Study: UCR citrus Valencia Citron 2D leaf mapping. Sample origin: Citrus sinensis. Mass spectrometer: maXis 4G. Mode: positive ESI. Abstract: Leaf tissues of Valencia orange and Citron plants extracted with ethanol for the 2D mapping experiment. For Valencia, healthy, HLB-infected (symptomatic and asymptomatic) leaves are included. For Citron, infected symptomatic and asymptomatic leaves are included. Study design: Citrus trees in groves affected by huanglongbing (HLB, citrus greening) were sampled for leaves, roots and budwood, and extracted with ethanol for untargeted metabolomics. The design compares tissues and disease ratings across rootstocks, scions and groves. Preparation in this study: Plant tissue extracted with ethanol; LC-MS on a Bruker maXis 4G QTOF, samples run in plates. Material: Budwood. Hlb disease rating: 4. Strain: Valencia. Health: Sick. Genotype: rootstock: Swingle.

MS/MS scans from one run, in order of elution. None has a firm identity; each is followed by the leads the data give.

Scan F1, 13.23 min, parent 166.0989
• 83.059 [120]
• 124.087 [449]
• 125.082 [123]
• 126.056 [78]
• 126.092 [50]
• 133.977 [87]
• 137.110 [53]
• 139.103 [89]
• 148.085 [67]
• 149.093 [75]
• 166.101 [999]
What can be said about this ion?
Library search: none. No formula scored well. Precursor loses C2H2O to 124.087.

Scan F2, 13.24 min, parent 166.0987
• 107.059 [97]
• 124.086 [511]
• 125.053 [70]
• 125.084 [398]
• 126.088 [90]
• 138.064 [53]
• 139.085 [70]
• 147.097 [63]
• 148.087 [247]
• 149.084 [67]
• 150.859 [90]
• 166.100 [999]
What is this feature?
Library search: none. No formula scored well. Precursor loses H2O to 148.087. By mass alone: 148.087 C8H10N3+, 124.086 C6H10N3+.

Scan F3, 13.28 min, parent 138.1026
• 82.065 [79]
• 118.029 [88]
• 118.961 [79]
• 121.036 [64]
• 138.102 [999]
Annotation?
Ion C7H12N3+, likely [M+H]+ of C7H11N3; structure open.

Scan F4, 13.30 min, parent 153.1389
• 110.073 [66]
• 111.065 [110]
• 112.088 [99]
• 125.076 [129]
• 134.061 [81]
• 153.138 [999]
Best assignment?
Ion formula probably C9H17N2+.

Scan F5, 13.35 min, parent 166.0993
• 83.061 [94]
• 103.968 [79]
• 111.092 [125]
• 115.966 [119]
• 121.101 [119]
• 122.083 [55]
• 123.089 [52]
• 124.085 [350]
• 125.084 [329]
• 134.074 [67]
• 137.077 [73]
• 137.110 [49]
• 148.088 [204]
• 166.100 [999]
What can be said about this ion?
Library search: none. No formula scored well. Precursor loses H2O to 148.088, CH4O to 134.074. By mass alone: 121.101 C9H13+, 111.092 C6H11N2+, 83.061 C4H7N2+.

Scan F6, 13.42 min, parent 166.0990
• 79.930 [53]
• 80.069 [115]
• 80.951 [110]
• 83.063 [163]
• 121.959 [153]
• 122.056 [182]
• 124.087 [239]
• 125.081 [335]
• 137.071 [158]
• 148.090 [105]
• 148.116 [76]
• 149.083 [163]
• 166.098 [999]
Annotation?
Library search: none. No formula scored well. Precursor loses C2H2O to 124.087. By mass alone: 137.071 C7H9N2O+.

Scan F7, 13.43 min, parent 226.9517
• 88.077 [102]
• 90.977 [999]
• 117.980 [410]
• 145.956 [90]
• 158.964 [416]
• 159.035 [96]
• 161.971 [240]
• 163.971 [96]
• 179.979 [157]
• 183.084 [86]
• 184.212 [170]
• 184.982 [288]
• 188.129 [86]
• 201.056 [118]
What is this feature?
Reads as inorganic or metal-containing ion. Estimated probability 0.80.

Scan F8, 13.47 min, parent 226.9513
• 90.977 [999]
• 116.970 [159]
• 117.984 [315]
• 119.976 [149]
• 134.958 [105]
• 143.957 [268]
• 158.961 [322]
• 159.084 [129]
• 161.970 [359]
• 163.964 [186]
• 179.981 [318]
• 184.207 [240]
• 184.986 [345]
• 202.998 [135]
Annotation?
Reads as inorganic or metal-containing ion. Estimated probability 0.80.

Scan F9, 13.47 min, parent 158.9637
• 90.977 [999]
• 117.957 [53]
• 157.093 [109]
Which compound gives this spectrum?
Probably not a sample metabolite as such: salt cluster ion, C2H2O4Na3+. This scan alone may not settle the call. Estimated probability 0.87.

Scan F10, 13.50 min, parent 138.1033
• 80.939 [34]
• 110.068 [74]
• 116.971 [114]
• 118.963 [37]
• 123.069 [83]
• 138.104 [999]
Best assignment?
Ion formula probably C7H12N3+. This scan alone may not settle the call.

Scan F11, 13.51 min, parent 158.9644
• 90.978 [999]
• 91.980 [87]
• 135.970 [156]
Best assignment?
Probably not a sample metabolite as such: salt cluster ion, C2H2O4Na3+. This scan alone may not settle the call. Estimated probability 0.95.

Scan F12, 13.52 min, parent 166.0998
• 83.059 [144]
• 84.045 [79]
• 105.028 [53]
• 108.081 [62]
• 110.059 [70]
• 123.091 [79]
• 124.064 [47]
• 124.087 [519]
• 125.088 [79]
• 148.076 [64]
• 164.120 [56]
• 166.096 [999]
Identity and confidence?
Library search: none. No formula scored well. By mass alone: 108.081 C7H10N+.

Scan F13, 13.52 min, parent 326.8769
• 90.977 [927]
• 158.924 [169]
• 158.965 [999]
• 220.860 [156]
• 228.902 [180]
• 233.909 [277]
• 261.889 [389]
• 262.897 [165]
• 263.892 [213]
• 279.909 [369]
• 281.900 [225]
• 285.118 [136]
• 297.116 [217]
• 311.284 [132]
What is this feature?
Reads as inorganic or metal-containing ion. This scan alone may not settle the call. Estimated probability 0.72.

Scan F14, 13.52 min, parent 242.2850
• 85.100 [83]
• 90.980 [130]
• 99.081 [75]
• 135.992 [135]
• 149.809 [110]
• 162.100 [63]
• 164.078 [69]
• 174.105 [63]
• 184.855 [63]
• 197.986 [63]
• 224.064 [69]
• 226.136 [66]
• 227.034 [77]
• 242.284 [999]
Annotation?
Ion formula probably C16H36N+.

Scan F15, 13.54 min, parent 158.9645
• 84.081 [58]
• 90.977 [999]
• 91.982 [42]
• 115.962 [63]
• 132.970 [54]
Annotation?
Reads as inorganic or metal-containing ion. Estimated probability 0.65.

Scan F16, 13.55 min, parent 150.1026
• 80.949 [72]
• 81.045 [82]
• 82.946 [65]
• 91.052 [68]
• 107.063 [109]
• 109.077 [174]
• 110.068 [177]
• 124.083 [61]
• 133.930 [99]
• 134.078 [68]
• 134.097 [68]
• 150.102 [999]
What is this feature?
Ion formula probably C8H12N3+.

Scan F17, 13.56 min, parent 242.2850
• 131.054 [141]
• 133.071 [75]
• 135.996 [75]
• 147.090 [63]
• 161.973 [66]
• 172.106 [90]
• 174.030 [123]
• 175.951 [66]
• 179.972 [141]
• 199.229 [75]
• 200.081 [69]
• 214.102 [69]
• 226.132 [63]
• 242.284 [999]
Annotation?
Ion formula probably C16H36N+.

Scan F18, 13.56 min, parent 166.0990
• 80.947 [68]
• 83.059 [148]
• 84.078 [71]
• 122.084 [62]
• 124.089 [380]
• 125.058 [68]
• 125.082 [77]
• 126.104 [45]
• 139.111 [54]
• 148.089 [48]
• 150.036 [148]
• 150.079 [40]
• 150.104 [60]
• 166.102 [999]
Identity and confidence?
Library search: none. No formula scored well. Precursor loses H2O to 148.089, C2H2O to 124.089.

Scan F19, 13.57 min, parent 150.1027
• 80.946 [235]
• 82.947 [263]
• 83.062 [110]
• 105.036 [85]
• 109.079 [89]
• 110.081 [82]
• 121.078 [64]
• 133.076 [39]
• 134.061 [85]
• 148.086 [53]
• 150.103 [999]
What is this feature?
Ion formula probably C8H12N3+. This scan alone may not settle the call.

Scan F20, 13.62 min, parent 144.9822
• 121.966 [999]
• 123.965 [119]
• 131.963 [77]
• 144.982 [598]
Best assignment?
Reads as inorganic or metal-containing ion. Estimated probability 0.80.

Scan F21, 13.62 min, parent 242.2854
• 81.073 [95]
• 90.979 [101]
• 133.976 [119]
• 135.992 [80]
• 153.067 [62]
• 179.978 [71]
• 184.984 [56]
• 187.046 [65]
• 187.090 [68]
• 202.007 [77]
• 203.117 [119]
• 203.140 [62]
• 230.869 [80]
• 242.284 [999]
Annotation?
Ion formula probably C16H36N+. This scan alone may not settle the call.

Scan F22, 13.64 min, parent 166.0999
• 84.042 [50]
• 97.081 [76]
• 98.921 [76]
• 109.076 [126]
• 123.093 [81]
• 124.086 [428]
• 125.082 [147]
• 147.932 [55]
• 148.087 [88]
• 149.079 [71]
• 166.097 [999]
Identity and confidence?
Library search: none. No formula scored well. Precursor loses HNCO to 123.093.

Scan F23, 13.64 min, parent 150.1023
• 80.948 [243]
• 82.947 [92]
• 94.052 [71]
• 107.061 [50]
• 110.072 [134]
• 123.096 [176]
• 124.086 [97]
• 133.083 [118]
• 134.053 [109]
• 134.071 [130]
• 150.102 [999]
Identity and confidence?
Ion formula probably C8H12N3+. This scan alone may not settle the call.

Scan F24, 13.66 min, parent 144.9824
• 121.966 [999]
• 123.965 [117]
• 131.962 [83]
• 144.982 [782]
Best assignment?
Reads as inorganic or metal-containing ion. Estimated probability 0.80.

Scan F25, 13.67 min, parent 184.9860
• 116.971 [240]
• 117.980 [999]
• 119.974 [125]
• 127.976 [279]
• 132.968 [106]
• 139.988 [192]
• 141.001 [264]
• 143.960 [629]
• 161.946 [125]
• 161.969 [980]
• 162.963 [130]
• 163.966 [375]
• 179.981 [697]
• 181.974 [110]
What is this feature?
Reads as inorganic or metal-containing ion. Estimated probability 0.80.

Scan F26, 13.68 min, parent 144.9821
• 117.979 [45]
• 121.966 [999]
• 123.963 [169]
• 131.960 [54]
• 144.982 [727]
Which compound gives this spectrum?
Reads as inorganic or metal-containing ion. Estimated probability 0.80.

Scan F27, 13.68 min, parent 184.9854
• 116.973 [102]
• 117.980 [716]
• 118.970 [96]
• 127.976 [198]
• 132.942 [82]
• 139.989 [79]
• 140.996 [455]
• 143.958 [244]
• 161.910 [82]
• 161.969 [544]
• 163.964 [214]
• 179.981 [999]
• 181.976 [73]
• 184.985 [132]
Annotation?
Reads as inorganic or metal-containing ion. Estimated probability 0.80.

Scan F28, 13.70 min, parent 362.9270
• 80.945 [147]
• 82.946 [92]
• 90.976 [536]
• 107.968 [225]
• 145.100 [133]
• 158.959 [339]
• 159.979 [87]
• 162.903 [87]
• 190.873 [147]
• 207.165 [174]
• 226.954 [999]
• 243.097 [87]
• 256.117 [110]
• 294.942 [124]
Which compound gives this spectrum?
Reads as inorganic or metal-containing ion. Estimated probability 0.65.

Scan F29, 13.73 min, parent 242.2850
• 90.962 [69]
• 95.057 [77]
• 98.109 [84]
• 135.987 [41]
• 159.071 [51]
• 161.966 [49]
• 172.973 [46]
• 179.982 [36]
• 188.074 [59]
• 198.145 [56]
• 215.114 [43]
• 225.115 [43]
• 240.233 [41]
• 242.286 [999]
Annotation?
Ion formula probably C16H36N+.
